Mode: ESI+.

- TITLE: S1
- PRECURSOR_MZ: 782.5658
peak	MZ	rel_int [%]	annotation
1	146.9798	1
2	577.5176	2
3	593.5498	16
4	599.5005	8
5	723.4965	12	C39H73NaO8P+ loss of C3H9N
6	765.5511	2
7	782.5667	100	C42H82NNaO8P+ (precursor)
Call: Likely formula C42H82NO8P ([M+Na]+, ion C42H82NNaO8P+). Likely class: Glycerophospholipids. (p = 0.91). Observed at 402 s.

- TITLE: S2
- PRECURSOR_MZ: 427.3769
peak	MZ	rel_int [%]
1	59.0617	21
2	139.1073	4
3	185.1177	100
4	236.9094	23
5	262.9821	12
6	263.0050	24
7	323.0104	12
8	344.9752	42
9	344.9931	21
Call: Likely formula C26H50O4 ([M+H]+, ion C26H51O4+). Observed at 404 s.

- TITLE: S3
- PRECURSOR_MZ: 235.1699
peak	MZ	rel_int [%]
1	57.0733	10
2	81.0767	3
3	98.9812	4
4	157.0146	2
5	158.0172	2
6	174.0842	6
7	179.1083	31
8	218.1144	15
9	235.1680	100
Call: Tentative composition C15H23O2+. This scan alone may not settle the call. Observed at 409 s.

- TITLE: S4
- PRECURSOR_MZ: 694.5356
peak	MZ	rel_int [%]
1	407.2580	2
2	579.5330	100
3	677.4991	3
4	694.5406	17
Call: Tentative composition C37H77NO8P+. This scan alone may not settle the call. Observed at 409 s.

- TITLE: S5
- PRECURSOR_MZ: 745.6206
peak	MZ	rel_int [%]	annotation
1	124.9986	1
2	184.0722	40	C5H15NO4P+
3	643.2576	2
4	727.6114	2	C42H84N2O5P+ loss of H2O
5	745.6202	100	C42H86N2O6P+ (precursor)
Call: Likely formula C42H85N2O6P ([M+H]+, ion C42H86N2O6P+). (p = 0.90). Observed at 410 s.

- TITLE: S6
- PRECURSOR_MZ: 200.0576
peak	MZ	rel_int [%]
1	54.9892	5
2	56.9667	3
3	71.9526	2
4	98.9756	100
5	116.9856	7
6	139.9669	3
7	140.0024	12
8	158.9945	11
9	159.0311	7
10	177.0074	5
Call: Likely calcium adduct ion: CaC7H14NO3+. (p = 0.58). Observed at 411 s.

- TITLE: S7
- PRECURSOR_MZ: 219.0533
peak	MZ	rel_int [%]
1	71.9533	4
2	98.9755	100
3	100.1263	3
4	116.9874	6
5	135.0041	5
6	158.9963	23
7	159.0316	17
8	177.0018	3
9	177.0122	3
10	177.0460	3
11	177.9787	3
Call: Likely metal adduct ion. (p = 0.60). Observed at 411 s.

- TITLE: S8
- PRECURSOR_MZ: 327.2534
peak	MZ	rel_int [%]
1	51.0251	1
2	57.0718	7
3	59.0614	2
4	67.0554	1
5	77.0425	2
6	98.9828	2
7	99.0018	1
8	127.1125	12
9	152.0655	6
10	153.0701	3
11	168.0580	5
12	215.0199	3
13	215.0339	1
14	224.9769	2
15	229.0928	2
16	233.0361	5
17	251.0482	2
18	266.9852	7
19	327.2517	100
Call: Small ions: 127.1125 C8H15O+, 59.0614 C2H7N2+. Observed at 412 s.

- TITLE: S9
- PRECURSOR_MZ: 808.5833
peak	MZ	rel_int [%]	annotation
1	146.9847	1	C4H4O4P+
2	603.5242	5
3	625.4825	1
4	625.5146	12
5	721.4758	8	C39H71NaO8P+ loss of C5H13N
6	721.5109	1	C40H75NaO7P+ loss of C4H9NO
7	749.5027	10
8	749.5452	3
9	808.5813	100	C44H84NNaO8P+ (precursor)
Call: Likely the lipid PC 36:2 (C44H84NO8P, [M+Na]+). (p = 0.82). Observed at 413 s.

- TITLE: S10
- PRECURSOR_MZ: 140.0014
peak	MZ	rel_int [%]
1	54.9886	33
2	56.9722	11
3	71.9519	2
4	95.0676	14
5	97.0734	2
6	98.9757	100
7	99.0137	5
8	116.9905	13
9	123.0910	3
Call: Likely inorganic or metal-containing ion. (p = 0.80). Observed at 414 s.

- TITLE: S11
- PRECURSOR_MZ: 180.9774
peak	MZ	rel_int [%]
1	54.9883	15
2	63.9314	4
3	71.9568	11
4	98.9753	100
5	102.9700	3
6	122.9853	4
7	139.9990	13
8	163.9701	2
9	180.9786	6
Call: Likely inorganic or metal-containing ion. (p = 0.80). Observed at 414 s.

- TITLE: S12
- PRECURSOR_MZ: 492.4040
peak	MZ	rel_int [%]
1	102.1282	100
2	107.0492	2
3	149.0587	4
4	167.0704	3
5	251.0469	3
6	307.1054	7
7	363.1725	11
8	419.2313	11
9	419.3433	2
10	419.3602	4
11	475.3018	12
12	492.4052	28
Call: Small ions: 102.1282 C6H16N+. Candidate ion formulas, none certain: C30H54NO4+ (43% of fragment height). The first would be C30H53NO4 as [M+H]+. Observed at 415 s.

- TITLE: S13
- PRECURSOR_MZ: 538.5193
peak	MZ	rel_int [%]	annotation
1	59.0614	3
2	88.1123	3
3	147.0655	5
4	221.0819	4
5	236.2359	15	C16H30N+
6	250.2534	55	C17H32N+
7	251.7258	4
8	252.2691	8	C17H34N+
9	264.2677	66	C18H34N+
10	281.0513	16
11	282.2756	11
12	283.0484	36
13	299.0565	3
14	301.0618	3
15	328.9519	3
16	343.0083	3
17	355.0745	3
18	417.0385	11
19	490.4978	5	C33H64NO+ loss of CH4O2
20	497.2782	3
21	502.5040	17
22	503.4811	5	C34H63O2+ loss of H2O + NH3
23	503.5182	3
24	505.0855	4
25	505.1055	15
26	520.5084	100	C34H66NO2+ loss of H2O
27	521.1391	8
28	521.1635	5
Call: A weak lead: Cer 34:1;O2, C34H67NO3, [M+H]+. (p = 0.58). Observed at 415 s.

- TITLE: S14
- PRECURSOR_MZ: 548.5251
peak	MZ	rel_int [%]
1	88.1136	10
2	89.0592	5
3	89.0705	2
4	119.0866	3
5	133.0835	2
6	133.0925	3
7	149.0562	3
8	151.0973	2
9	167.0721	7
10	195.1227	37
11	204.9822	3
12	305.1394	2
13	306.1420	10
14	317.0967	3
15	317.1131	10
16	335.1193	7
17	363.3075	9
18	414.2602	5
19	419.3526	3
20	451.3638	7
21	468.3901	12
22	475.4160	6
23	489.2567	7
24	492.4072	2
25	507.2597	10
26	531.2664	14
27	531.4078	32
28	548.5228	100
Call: Tentative composition C32H70NO5+. This scan alone may not settle the call. Observed at 415 s.

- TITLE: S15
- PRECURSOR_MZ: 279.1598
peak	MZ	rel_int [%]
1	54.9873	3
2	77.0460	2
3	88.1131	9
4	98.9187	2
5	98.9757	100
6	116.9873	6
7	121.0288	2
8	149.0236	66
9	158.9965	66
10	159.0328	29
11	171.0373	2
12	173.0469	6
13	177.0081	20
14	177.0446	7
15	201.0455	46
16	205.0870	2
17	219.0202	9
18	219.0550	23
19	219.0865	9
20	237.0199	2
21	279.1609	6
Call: Likely calcium adduct ion: CaC10H27N2O4+. (p = 0.73). Observed at 416 s.

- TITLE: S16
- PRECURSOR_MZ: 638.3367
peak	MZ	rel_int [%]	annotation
1	223.0506	3
2	279.1146	5	C15H20O3P+
3	335.1758	6
4	453.1210	6	C21H27O7P2+
5	509.1824	21	C25H35O7P2+
6	509.2374	2
7	565.2433	15
8	621.3080	100	C33H51O7P2+ loss of NH3
9	638.3326	18	C33H54NO7P2+ (precursor)
Call: Tentative composition C33H54NO7P2+. (p = 0.59). Observed at 418 s.
Chance of each structure for C33H50O7P2 [M+NH4]+: CC(C)(C)c1ccc(OP2OCC3(CO2)COP(=O)(Oc2ccc(C(C)(C)C)cc2C(C)(C)C)OC3)c(C(C)(C)C)c1 22% | none of these 78%

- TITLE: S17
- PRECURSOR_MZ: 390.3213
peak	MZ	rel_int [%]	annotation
1	57.0725	3
2	127.1122	5	C8H15O+
3	155.1430	4
4	201.1486	29	C11H21O3+
5	229.1799	22	C13H25O3+
6	355.2836	100	C21H39O4+ loss of H2O + NH3
7	373.2984	5
8	390.3165	4
Call: Tentative composition C21H44NO5+. Observed at 422 s.

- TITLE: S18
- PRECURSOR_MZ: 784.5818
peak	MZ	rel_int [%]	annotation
1	146.9820	2	C2H5NaO4P+
2	455.2527	1
3	579.5348	5
4	601.5170	10
5	725.5091	18	C39H75NaO8P+ loss of C3H9N
6	782.0646	1
7	784.5817	100	C42H84NNaO8P+ (precursor)
Call: Tentative composition C42H84NNaO8P+. (p = 0.63). Observed at 425 s.

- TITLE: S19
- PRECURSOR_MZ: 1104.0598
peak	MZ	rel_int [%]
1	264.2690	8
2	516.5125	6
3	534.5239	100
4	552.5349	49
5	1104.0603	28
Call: Tentative composition C70H139N2O6+. Some main peaks are unassigned, so the spectrum may be mixed. Observed at 433 s.

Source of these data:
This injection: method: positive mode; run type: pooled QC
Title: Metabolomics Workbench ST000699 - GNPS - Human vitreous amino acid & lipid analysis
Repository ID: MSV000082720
